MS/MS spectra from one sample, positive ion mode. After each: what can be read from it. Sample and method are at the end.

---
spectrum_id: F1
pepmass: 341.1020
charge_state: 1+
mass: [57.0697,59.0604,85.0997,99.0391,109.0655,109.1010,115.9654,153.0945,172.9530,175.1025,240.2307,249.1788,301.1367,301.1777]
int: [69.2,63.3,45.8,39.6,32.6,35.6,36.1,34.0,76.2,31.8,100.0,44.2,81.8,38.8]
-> Low-mass fragments fit 109.1010 C8H13+, 109.0655 C7H9O+, 59.0604 C2H7N2+, 57.0697 C4H9+. tR 23.1 min.

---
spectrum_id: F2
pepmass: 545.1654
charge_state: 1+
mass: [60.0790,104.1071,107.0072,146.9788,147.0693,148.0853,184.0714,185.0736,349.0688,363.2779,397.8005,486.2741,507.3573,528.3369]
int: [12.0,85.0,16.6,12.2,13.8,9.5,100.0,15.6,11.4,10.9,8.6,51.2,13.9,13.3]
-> Low-mass fragments fit 104.1071 C5H14NO+. tR 23.2 min.

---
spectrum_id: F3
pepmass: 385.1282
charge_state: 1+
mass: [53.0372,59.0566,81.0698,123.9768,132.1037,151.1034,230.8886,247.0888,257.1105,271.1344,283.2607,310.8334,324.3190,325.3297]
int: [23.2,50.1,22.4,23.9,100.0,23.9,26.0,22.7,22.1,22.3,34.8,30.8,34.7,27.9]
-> Low-mass fragments fit 81.0698 C6H9+. tR 23.2 min.

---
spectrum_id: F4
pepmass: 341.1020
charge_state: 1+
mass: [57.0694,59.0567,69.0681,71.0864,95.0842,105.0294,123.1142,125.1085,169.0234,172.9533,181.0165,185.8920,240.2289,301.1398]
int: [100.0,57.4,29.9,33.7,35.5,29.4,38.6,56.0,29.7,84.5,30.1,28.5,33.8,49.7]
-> Low-mass fragments fit 169.0234 C6H5N2O4+, 57.0694 C4H9+. tR 23.2 min.

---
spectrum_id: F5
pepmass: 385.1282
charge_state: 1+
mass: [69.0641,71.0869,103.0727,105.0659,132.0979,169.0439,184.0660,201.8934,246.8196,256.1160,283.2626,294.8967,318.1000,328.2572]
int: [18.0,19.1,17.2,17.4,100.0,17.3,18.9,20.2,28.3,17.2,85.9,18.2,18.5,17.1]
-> Ion formula probably C14H21N6O5S+. The call may need more than this one scan. tR 23.2 min.

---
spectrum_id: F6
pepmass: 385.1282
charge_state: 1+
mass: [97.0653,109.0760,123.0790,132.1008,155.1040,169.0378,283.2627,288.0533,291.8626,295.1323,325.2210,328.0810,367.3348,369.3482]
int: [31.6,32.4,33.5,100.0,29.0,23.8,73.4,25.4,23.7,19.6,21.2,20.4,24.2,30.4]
assignment: ["C6H9O+","C6H9N2+","C6H9N3+•","C6H14NO2+",null,null,null,"C12H10N5O2S+ (C2H11NO3 lost)",null,"C12H19N6OS+ (C2H2O4 lost)",null,"C12H16N4O5S+•",null,null]
-> Ion formula probably C14H21N6O5S+. The call may need more than this one scan. Estimated probability 0.62. tR 23.3 min.
Candidates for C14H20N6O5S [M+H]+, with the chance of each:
S-adenosylhomocysteine, Nc1ncnc2c1ncn2C1OC(CSCCC(N)C(=O)O)C(O)C1O 0.49
not listed 0.51

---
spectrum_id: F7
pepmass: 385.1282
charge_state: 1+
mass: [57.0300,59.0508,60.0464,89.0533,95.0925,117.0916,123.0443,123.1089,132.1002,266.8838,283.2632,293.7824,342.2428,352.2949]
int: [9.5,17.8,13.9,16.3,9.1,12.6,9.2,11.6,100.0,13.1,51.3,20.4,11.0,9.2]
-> Low-mass fragments fit 123.0443 C7H7O2+, 117.0916 C6H13O2+. tR 23.4 min.

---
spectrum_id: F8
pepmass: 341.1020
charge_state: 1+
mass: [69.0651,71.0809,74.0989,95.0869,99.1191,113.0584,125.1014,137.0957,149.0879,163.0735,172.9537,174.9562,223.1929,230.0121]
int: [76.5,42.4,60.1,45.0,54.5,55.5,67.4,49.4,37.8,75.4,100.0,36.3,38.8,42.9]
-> No confident match or formula. tR 23.4 min.

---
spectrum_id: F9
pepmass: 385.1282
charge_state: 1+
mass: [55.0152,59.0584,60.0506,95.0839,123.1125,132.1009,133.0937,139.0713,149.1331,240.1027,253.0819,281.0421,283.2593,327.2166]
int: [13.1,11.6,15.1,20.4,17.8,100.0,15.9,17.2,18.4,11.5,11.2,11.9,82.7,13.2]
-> No confident match or formula. tR 23.4 min.

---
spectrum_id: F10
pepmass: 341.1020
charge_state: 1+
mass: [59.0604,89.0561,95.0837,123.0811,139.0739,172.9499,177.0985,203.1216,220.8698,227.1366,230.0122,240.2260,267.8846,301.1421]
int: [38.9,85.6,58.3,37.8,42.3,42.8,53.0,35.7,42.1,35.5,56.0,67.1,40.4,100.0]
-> Low-mass fragments fit 123.0811 C8H11O+, 59.0604 C2H7N2+. tR 23.5 min.

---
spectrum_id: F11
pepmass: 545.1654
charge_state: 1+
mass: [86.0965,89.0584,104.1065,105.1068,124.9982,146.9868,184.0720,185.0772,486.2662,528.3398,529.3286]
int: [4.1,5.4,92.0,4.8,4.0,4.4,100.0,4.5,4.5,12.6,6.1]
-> Low-mass fragments fit 104.1065 C5H14NO+, 89.0584 C4H9O2+. tR 23.5 min.

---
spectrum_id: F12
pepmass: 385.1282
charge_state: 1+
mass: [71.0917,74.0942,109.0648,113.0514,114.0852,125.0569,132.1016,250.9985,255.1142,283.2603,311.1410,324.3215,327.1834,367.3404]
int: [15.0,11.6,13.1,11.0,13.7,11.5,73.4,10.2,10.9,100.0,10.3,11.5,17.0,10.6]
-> Low-mass fragments fit 109.0648 C7H9O+. tR 23.5 min.

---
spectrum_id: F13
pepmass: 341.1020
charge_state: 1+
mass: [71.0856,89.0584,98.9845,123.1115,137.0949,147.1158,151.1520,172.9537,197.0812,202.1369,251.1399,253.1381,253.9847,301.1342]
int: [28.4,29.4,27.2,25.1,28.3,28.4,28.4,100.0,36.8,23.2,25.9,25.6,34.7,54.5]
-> Ion formula probably C19H17O6+. A better scan would help confirm this. Some main peaks are unassigned, so the spectrum may be mixed. tR 23.6 min.

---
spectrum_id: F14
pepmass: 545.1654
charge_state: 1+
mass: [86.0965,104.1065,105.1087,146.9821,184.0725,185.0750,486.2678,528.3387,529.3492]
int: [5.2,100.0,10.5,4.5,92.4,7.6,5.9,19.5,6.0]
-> Low-mass fragments fit 104.1065 C5H14NO+, 86.0965 C5H12N+. tR 23.6 min.

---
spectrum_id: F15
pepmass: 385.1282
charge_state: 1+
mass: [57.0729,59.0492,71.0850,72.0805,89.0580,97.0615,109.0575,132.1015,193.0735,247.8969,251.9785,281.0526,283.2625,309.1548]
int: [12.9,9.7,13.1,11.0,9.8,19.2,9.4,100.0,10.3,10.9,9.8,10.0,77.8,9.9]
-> Low-mass fragments fit 72.0805 C4H10N+, 71.0850 C5H11+, 59.0492 C3H7O+. tR 23.6 min.

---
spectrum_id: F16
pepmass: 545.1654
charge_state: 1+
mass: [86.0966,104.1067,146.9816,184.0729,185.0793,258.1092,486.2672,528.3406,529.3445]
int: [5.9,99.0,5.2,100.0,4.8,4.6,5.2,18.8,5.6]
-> Low-mass fragments fit 104.1067 C5H14NO+, 86.0966 C5H12N+. tR 23.6 min.

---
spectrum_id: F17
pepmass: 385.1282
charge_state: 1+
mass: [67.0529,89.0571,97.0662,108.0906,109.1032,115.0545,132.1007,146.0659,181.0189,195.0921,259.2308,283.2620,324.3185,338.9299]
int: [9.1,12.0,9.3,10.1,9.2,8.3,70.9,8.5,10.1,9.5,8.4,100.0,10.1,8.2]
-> Low-mass fragments fit 115.0545 C9H7+. tR 23.7 min.

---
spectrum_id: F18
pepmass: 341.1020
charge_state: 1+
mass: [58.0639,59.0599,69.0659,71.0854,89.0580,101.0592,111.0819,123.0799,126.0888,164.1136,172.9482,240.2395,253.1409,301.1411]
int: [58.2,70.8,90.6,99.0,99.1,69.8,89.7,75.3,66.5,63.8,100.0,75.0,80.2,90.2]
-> Ion formula probably C19H17O6+. A better scan would help confirm this. Some main peaks are unassigned, so the spectrum may be mixed. tR 23.7 min.

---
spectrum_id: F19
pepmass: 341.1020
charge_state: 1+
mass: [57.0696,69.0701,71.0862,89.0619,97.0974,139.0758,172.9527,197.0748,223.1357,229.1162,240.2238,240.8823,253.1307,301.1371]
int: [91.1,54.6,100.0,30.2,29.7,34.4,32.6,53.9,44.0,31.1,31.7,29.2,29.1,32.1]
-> Ion formula probably C19H17O6+. Some main peaks are unassigned, so the spectrum may be mixed. tR 23.7 min.

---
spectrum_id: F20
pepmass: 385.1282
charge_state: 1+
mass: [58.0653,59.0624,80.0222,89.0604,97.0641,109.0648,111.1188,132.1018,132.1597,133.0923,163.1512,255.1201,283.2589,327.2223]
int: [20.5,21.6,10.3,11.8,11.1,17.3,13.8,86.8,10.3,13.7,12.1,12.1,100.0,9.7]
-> Low-mass fragments fit 132.1018 C6H14NO2+, 109.0648 C7H9O+, 89.0604 C4H9O2+, 58.0653 C3H8N+. tR 23.8 min.

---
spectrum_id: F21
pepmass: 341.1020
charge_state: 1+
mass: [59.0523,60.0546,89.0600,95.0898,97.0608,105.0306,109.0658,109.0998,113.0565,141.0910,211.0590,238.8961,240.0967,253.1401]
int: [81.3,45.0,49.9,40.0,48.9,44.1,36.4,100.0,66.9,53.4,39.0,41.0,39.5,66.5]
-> Ion formula probably C19H17O6+. A better scan would help confirm this. Some main peaks are unassigned, so the spectrum may be mixed. tR 23.8 min.

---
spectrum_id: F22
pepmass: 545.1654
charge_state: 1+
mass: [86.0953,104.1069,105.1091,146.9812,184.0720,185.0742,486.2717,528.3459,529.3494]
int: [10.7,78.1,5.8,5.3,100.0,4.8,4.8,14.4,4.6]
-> Low-mass fragments fit 104.1069 C5H14NO+, 86.0953 C5H12N+. tR 23.8 min.

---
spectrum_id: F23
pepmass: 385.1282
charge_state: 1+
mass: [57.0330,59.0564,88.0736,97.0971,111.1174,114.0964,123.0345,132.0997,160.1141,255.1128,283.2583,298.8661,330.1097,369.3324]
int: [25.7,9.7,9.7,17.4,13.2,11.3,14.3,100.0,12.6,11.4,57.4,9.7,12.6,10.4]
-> Low-mass fragments fit 111.1174 C8H15+, 57.0330 C3H5O+. tR 23.8 min.

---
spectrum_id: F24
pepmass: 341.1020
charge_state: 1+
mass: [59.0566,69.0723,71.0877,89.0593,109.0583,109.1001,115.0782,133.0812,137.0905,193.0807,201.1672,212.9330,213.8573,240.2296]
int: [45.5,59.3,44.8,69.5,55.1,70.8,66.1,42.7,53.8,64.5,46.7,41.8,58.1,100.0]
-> Ion formula probably C19H17O6+. A better scan would help confirm this. Some main peaks are unassigned, so the spectrum may be mixed. tR 23.8 min.

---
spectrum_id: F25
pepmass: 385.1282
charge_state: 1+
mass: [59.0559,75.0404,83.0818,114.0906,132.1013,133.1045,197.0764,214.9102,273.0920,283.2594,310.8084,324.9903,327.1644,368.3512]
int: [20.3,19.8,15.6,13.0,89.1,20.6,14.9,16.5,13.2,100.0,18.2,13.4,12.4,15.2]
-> Unassigned. tR 23.9 min.

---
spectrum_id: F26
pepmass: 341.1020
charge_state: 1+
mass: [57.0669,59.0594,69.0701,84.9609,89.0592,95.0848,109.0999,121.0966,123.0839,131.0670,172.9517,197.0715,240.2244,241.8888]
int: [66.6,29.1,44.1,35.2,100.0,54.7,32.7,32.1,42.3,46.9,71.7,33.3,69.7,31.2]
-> Ion formula probably C19H17O6+. A better scan would help confirm this. Some main peaks are unassigned, so the spectrum may be mixed. tR 23.9 min.

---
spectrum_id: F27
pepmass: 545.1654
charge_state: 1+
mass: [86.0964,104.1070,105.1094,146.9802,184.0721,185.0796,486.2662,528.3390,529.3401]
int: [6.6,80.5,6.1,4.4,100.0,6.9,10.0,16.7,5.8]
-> Low-mass fragments fit 104.1070 C5H14NO+, 86.0964 C5H12N+. tR 23.9 min.

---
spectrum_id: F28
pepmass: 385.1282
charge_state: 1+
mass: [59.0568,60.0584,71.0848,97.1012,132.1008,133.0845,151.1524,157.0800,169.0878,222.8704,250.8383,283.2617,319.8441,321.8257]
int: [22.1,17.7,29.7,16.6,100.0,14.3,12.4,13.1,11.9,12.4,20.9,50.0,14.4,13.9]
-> Low-mass fragments fit 97.1012 C7H13+, 71.0848 C5H11+. tR 23.9 min.

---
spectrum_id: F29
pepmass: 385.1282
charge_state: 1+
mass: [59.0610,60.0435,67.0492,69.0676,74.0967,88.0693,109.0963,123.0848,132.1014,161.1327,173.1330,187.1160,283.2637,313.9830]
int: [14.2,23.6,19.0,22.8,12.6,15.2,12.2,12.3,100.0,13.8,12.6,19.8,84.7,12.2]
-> Low-mass fragments fit 173.1330 C13H17+, 161.1327 C12H17+, 74.0967 C4H12N+, 60.0435 C2H6NO+, 59.0610 C2H7N2+. tR 24.0 min.

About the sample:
Sample origin: Homo sapiens
Instrument: 6520 Quadrupole Time-of-Flight LC/MS
Study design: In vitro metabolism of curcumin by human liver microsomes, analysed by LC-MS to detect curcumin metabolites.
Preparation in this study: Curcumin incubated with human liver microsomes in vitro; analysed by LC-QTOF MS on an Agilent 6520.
Treatment: curcumin
Setting: in vitro incubation
Material: human liver microsomes
Title: curcumin metabolite by human liver microsomes in vitro
